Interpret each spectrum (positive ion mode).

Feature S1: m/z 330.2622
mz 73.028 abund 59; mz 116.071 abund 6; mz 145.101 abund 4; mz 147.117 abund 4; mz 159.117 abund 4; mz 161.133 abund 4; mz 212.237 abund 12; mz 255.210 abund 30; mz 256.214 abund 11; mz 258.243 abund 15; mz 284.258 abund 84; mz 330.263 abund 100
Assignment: Mass differences fit CH2O2 to 284.258. Ion C18H36NO4+, likely [M+H]+ of C18H35NO4; structure open. It comes off at 346 s.

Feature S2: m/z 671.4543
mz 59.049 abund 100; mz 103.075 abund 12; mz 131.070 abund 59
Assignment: Fragments with one fitting formula: 131.070 C6H11O3+, 103.075 C5H11O2+, 59.049 C3H7O+. Ranked ion formulas (unconfirmed): C33H67O13+ (76% of fragment height). Top candidate: [M+H]+ of C33H66O13. It comes off at 390 s.

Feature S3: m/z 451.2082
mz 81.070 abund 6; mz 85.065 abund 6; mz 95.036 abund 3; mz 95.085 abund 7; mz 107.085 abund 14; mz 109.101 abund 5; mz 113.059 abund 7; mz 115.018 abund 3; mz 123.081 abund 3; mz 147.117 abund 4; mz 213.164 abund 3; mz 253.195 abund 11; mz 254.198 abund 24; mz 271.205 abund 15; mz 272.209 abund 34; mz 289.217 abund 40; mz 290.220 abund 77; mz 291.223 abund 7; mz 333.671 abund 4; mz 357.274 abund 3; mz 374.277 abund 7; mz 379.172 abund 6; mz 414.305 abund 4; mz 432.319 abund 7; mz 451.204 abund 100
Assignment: Fragments with one fitting formula: 113.059 C6H9O2+, 107.085 C8H11+, 95.085 C7H11+, 85.065 C5H9O+, 81.070 C6H9+. It comes off at 399 s.

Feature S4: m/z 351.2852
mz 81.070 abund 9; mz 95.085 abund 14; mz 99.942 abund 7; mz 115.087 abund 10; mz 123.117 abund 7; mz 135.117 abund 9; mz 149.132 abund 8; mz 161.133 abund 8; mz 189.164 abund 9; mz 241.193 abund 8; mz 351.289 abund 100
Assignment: Ion formula probably C20H40NaO3+. This ion alone may not settle the call. It comes off at 397 s.

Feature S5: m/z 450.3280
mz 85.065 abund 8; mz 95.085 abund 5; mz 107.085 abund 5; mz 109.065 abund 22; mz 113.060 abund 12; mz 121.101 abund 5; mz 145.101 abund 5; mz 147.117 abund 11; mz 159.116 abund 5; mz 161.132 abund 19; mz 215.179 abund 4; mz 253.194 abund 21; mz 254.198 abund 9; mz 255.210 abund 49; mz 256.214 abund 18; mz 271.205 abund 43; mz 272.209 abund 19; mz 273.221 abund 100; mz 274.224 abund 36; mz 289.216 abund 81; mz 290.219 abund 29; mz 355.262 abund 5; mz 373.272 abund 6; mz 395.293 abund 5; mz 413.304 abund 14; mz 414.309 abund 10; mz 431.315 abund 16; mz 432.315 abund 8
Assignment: Ion formula probably C27H45O5+. Likely class: Steroids and steroid derivatives. What was isolated is the M+1 isotope of that ion. It comes off at 391 s.

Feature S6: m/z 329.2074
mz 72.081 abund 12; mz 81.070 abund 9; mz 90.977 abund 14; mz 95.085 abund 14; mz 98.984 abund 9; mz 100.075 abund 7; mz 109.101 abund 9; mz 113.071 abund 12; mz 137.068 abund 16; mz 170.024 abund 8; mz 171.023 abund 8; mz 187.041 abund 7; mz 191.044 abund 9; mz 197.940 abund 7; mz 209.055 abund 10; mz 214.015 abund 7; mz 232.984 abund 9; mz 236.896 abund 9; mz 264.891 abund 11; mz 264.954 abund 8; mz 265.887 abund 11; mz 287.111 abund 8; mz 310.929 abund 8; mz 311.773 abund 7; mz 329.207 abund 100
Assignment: Composition C19H30NaO3+; not identified further. This ion alone may not settle the call. It comes off at 413 s.

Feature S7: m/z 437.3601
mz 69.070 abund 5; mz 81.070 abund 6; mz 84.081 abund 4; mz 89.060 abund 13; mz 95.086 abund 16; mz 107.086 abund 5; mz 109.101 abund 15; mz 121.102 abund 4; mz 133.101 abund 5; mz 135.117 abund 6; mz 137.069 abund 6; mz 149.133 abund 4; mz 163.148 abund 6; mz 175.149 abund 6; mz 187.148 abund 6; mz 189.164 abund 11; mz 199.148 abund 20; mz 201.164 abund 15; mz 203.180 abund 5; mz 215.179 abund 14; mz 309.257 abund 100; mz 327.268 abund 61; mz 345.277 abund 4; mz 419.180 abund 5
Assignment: Ion C27H49O4+, likely [M+H]+ of C27H48O4; structure open. Some main peaks are unassigned, so the spectrum may be mixed. It comes off at 423 s.

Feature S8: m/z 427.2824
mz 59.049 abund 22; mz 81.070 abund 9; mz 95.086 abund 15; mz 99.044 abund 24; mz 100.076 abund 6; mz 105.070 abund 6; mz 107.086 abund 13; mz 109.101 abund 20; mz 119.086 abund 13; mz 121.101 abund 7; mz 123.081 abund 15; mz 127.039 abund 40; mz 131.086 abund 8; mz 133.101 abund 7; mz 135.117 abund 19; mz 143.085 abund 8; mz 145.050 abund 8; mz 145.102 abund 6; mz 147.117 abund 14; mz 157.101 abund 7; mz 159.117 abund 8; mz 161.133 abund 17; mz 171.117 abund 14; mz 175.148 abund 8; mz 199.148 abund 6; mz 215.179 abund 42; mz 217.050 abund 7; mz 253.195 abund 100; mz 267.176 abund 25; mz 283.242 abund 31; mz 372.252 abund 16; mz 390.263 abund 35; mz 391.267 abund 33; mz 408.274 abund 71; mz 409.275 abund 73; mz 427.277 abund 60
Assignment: Fragments with one fitting formula: 135.117 C10H15+, 127.039 C6H7O3+, 109.101 C8H13+, 99.044 C5H7O2+, 59.049 C3H7O+. It comes off at 302 s.

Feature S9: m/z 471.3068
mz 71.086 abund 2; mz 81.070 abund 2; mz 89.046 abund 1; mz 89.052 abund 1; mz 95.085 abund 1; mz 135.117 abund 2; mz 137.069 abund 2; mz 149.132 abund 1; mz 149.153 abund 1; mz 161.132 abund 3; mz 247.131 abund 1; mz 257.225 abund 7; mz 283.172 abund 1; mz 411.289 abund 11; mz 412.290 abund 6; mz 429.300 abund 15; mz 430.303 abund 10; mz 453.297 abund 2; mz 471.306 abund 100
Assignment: Mass differences fit H2O to 453.297, C2H4O2 to 411.289. Ion C27H44NaO5+, likely [M+Na]+ of C27H44O5; structure open. Likely class: Steroids and steroid derivatives. It comes off at 414 s.

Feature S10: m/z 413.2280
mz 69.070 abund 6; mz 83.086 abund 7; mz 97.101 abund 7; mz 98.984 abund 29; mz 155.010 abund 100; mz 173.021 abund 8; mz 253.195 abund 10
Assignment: Tentatively the lipid LPG O-12:1 (C18H37O8P, [M+H]+). It comes off at 363 s.

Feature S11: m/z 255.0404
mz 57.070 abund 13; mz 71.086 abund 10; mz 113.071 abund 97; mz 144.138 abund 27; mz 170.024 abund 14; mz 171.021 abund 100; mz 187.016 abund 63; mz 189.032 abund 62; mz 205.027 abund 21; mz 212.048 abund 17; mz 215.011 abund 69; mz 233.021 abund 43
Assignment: Fragments with one fitting formula: 57.070 C4H9+. It comes off at 441 s.

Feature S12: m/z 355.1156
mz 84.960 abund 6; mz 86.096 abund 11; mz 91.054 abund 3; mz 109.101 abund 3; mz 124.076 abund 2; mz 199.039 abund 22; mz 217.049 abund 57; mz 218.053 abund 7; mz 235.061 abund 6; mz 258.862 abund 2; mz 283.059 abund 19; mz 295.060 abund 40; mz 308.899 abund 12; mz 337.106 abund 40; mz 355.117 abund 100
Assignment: Mass differences fit H2O to 337.106. Fragments with one fitting formula: 91.054 C7H7+, 86.096 C5H12N+. Ranked ion formulas (unconfirmed): C12H23N2O8S+ (81% of fragment height). It comes off at 325 s.

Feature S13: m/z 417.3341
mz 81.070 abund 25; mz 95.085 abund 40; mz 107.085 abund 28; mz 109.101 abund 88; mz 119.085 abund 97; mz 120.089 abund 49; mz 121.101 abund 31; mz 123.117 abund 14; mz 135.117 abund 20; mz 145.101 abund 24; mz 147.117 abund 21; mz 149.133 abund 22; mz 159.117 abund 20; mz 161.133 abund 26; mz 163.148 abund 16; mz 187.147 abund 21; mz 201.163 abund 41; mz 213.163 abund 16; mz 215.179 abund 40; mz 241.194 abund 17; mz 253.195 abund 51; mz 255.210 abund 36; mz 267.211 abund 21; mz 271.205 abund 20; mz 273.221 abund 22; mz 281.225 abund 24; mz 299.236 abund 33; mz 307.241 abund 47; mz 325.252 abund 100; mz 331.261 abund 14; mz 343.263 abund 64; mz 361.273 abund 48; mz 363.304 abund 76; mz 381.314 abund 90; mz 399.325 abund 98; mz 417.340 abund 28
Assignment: Mass differences fit H2O to 399.325, 2 H2O to 381.314, 3 H2O to 363.304, C4H8 to 361.273. Composition C27H45O3+; not identified further. Likely class: Steroids and steroid derivatives. It comes off at 392 s.

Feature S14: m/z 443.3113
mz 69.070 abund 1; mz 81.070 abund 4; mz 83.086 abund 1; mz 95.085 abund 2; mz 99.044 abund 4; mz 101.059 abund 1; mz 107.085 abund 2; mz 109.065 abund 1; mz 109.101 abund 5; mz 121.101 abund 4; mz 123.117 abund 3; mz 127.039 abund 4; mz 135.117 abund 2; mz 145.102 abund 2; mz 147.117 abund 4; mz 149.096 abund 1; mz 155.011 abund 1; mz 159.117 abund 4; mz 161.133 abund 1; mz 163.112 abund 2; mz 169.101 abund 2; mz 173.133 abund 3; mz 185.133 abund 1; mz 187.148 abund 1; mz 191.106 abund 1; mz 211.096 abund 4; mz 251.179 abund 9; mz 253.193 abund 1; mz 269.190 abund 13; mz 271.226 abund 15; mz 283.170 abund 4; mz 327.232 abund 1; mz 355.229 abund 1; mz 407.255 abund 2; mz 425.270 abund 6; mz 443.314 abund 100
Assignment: Ion formula probably C26H44NaO4+. It comes off at 366 s.
Candidates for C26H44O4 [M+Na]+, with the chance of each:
- 0.26 Obeticholic acid, CCC1C(O)C2C3CCC(C(C)CCC(=O)O)C3(C)CCC2C2(C)CCC(O)CC12
- 0.04 CCOC(=O)CCC(C)C1CCC2C3CCC4CC(O)CCC4(C)C3CC(O)C12C
- 0.03 CC(CC(C)C1CCC2C3C(O)C(C)C4CC(O)CCC4(C)C3CCC12C)C(=O)O
- 0.67 none of these

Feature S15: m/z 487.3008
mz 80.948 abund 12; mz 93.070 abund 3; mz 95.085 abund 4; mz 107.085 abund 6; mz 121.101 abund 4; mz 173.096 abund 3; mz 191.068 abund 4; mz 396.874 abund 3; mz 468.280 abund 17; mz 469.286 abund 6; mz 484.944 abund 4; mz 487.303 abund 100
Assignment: Ion formula probably C27H44NaO6+. It comes off at 315 s.

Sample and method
Source: Ovis aries
Acquired on: Q Exactive
Extract: 50% methanol
Material: feces
Method: LC-MS/MS, Q Exactive, DDA
Study: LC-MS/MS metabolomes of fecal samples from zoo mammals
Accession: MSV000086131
